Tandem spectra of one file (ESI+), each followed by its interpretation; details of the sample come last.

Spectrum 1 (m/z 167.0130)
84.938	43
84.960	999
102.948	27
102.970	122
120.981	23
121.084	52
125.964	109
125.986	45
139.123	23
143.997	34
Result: Likely inorganic or metal-containing ion. RT = 896 s

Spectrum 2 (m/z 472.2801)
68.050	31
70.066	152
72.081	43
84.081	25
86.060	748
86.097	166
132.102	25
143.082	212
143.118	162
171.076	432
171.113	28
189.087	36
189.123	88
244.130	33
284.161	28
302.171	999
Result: Small ions: 171.076 C7H11N2O3+, 143.118 C7H15N2O+, 143.082 C6H11N2O2+, 86.097 C5H12N+, 86.060 C4H8NO+, 70.066 C4H8N+. RT = 260 s

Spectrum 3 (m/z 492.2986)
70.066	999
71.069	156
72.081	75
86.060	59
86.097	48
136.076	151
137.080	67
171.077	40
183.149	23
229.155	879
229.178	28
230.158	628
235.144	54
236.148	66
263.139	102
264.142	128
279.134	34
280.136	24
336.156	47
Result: Small ions: 136.076 C8H10NO+, 86.060 C4H8NO+, 72.081 C4H10N+, 70.066 C4H8N+. RT = 243 s

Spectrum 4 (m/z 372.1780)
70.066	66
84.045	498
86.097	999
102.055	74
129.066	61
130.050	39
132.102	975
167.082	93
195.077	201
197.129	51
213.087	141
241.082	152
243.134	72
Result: Ion formula probably C16H26N3O7+. This scan alone may not settle the call. RT = 244 s.
Chance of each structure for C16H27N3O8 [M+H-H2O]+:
- Glu-Glu-Leu, CC(C)CC(NC(=O)C(CCC(=O)O)NC(=O)C(N)CCC(=O)O)C(=O)O (8%)
- Glu-Glu-Ile, CCC(C)C(NC(=O)C(CCC(=O)O)NC(=O)C(N)CCC(=O)O)C(=O)O (3%)
- other (89%)
Peak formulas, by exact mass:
- 243.134: C11H19N2O4+
- 241.082: C10H13N2O5+
- 213.087: C9H13N2O4+
- 197.129: C10H17N2O2+
- 195.077: C9H11N2O3+
- 167.082: C8H11N2O2+
- 132.102: C6H14NO2+
- 129.066: C5H9N2O2+
- 102.055: C4H8NO2+
- 86.097: C5H12N+
- 84.045: C4H6NO+
- 70.066: C4H8N+

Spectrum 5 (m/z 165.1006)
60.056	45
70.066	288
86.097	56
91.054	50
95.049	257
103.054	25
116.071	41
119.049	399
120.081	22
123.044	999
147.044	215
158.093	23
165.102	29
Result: Likely formula C9H12N2O ([M+H]+, ion C9H13N2O+). Some main peaks are unassigned, so the spectrum may be mixed. RT = 38 s

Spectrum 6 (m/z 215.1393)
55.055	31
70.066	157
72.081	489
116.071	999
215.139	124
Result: [M+H]+ of C10H18N2O3; probably Valylproline, CC(C)C(N)C(=O)N1CCCC1C(=O)O or a near isomer. Class: Carboxylic acids and derivatives. RT = 53 s.
Chance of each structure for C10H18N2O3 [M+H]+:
- Valylproline, CC(C)C(N)C(=O)N1CCCC1C(=O)O (77%)
- other (23%)
Peak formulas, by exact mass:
- 215.139: C10H19N2O3+ (precursor)
- 116.071: C5H10NO2+
- 72.081: C4H10N+
- 70.066: C4H8N+

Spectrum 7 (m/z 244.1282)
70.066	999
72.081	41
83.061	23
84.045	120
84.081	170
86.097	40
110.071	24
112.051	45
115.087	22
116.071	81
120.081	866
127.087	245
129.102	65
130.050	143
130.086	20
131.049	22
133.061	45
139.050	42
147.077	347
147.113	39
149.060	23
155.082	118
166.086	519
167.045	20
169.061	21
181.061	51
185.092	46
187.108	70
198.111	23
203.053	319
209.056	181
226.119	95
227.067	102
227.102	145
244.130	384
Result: Precursor loses NH3 to 227.102. Small ions: 166.086 C9H12NO2+, 155.082 C7H11N2O2+, 147.077 C5H11N2O3+, 130.050 C5H8NO3+, 129.102 C6H13N2O+, 127.087 C6H11N2O+, 116.071 C5H10NO2+, 84.081 C5H10N+, 84.045 C4H6NO+, 70.066 C4H8N+. RT = 43 s

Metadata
Sample origin: Bacteroides thetaiotaomicron
Instrument: Q Exactive
Preparation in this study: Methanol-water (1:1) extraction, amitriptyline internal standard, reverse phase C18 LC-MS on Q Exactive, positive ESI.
Sample metadata: dose: 10 uL; extract: methanol-water (1:1); medium: diluted BHI; treatment: IQ; method: C18 reverse phase, positive ESI, Q Exactive; material: culture supernatant; strain: VPI-5482; setting: anaerobic; time: 12 h
Project: Bacteroides thetaiotaomicron
